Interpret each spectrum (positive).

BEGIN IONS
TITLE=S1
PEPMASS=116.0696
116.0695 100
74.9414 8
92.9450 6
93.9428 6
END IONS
Tentative composition C5H10NO2+. A better scan would help confirm this. tR 14.2 min.

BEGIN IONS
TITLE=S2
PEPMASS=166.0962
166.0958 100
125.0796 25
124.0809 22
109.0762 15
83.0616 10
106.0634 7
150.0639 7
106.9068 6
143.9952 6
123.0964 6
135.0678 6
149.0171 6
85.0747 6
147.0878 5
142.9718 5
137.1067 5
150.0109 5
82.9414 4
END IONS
Tentative composition C8H12N3O+. A better scan would help confirm this. tR 13.2 min.

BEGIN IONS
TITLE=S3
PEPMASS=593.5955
310.3094 100 C20H40NO+
593.5985 56 C38H77N2O2+ (precursor)
311.3154 20
327.3344 18 C20H43N2O+
309.3293 12
328.3417 7
284.8131 5
312.2994 5
166.0479 3
236.0193 3
310.2621 3
338.3408 3
257.9137 3
531.6401 3
311.2565 3
337.0956 2
184.8859 2
141.9545 2
256.9882 2
575.0165 2
378.7567 2
339.3310 2
END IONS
Likely CCCCCCCCCCCCCCCCCC(=O)NCCNC(=O)CCCCCCCCCCCCCCCCC or a close isomer (C38H76N2O2, [M+H]+). Likely class: Fatty Acyls. tR 13.0 min.
Structure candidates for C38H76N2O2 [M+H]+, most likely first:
  CCCCCCCCCCCCCCCCCC(=O)NCCNC(=O)CCCCCCCCCCCCCCCCC 72%
  something else 28%

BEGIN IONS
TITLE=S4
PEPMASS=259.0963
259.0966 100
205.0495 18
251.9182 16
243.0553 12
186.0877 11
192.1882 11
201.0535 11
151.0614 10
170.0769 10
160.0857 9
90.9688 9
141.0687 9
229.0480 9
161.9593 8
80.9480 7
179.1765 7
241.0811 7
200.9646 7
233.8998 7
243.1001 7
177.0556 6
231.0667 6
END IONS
Tentative composition C15H15O4+. tR 13.1 min.

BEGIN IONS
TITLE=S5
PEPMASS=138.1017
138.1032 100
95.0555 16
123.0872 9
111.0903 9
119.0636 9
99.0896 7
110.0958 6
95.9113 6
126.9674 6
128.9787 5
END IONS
Tentative composition C7H12N3+. A better scan would help confirm this. tR 13.8 min.

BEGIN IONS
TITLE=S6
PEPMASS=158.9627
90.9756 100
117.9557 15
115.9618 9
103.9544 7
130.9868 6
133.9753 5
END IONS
Probably not a sample metabolite as such: salt cluster ion, C2H2O4Na3+. A better scan would help confirm this. tR 13.5 min.

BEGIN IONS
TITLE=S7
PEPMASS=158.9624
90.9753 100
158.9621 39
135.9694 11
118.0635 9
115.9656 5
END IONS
Probably not a sample metabolite as such: salt cluster ion, C2H2O4Na3+. A better scan would help confirm this. tR 14.1 min.

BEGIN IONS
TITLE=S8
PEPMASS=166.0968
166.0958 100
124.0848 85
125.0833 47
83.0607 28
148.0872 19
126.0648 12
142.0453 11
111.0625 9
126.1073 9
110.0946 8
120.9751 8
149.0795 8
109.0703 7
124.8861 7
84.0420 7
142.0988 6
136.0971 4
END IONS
Composition C8H12N3O+; not identified further. A better scan would help confirm this. tR 12.9 min.

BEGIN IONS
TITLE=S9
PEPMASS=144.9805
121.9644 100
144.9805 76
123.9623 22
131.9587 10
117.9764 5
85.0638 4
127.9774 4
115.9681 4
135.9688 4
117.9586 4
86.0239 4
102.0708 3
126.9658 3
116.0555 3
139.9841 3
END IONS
Reads as inorganic or metal-containing ion. tR 13.1 min.

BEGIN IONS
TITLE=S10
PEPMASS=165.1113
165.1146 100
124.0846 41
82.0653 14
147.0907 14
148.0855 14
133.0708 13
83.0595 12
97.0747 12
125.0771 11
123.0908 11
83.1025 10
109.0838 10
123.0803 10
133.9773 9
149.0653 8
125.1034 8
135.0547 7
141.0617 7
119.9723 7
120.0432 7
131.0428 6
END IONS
Precursor loses NH3 to 148.0855. Low-mass fragments fit 82.0653 C5H8N+. Formula: undetermined. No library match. tR 14.1 min.

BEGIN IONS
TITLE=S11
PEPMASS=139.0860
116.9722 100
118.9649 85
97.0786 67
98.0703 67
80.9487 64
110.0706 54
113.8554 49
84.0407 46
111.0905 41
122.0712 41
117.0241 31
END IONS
Tentative composition C7H11N2O+. A better scan would help confirm this. tR 12.7 min.

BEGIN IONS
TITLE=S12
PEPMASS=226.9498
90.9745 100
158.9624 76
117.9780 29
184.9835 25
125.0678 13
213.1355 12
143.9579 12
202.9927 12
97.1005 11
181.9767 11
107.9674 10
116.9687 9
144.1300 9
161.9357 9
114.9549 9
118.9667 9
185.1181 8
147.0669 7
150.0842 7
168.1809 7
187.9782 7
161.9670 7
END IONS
Reads as inorganic or metal-containing ion. A better scan would help confirm this. tR 14.1 min.

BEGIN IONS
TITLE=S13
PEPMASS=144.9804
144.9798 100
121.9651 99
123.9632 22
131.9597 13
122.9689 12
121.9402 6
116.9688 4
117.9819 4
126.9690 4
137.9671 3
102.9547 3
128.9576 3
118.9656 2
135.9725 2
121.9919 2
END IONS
Reads as inorganic or metal-containing ion. tR 13.5 min.

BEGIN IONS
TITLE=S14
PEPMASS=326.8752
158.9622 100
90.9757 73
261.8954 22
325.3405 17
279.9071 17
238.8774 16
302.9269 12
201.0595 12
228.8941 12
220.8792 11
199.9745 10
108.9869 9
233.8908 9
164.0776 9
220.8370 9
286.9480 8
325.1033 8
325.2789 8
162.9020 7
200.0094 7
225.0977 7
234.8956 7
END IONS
Probably not a sample metabolite as such: salt cluster ion, C2H4O4Cl2F3Na3K+. A better scan would help confirm this. tR 14.0 min.

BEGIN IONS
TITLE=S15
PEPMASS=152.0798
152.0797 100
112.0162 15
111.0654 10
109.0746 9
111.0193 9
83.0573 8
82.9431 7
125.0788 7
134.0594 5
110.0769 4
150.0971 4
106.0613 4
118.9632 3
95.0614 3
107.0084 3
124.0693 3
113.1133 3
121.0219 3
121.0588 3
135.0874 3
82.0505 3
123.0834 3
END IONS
Precursor loses HNCO to 109.0746. Low-mass fragments fit 111.0654 C4H7N4+. Formula: undetermined. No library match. tR 13.6 min.

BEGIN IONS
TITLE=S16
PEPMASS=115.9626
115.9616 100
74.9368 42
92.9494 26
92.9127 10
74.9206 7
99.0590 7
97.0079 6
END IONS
Reads as inorganic or metal-containing ion. A better scan would help confirm this. tR 13.0 min.

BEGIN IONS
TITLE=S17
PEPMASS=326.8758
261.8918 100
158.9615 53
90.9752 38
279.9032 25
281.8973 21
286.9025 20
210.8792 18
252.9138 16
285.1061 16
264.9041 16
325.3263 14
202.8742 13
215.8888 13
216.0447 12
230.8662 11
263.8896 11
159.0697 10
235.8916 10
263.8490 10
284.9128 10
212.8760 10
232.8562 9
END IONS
Reads as inorganic or metal-containing ion. A better scan would help confirm this. tR 13.4 min.

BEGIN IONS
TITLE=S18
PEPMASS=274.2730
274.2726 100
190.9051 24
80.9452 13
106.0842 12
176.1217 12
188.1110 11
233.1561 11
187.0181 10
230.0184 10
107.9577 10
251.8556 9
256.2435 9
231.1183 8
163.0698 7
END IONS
Tentative composition C16H36NO2+. A better scan would help confirm this. tR 12.7 min.

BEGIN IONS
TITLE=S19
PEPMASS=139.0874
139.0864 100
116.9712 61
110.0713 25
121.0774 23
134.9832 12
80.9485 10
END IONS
Tentative composition C7H11N2O+. A better scan would help confirm this. tR 12.8 min.

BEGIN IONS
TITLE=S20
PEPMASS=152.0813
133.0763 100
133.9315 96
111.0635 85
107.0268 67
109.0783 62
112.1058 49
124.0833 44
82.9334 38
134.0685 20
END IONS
Tentative composition C7H10N3O+. tR 13.6 min.

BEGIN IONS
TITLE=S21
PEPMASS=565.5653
565.5660 100 C36H73N2O2+ (precursor)
282.2780 68 C18H36NO+
310.3082 67 C20H40NO+
311.3120 19
299.3037 12 C18H39N2O+
327.3376 12 C20H43N2O+
283.2810 10
309.3244 8 C20H41N2+
281.2924 7 C18H37N2+
300.3100 5
328.3331 2
190.9000 2
284.2836 2
312.3232 2
310.3609 1
266.0247 1
563.3793 1
311.7006 1
354.7328 1
198.0527 1
142.9628 1
202.1386 1
END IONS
Likely N-[2-(hexadecanoylamino)ethyl]octadecanamide, CCCCCCCCCCCCCCCCCC(=O)NCCNC(=O)CCCCCCCCCCCCCCC or a close isomer (C36H72N2O2, [M+H]+). Likely class: Fatty Acyls. tR 13.1 min.
Structure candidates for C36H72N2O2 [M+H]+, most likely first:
  N-[2-(hexadecanoylamino)ethyl]octadecanamide, CCCCCCCCCCCCCCCCCC(=O)NCCNC(=O)CCCCCCCCCCCCCCC 73%
  something else 27%

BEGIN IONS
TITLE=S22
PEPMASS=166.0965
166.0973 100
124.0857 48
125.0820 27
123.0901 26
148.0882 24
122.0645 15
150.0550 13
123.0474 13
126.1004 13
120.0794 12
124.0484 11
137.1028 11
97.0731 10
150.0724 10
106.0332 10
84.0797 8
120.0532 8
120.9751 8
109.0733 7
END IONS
Composition C8H12N3O+; not identified further. A better scan would help confirm this. tR 13.9 min.

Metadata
Organism or sample type: Citrus sinensis
Acquired on: maXis 4G
Preparation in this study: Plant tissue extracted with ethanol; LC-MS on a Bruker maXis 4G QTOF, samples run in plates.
This injection: material: Leaf; strain: Temple; genotype: rootstock: Cleopatra Mandarin; hlb disease rating: 3.5
Data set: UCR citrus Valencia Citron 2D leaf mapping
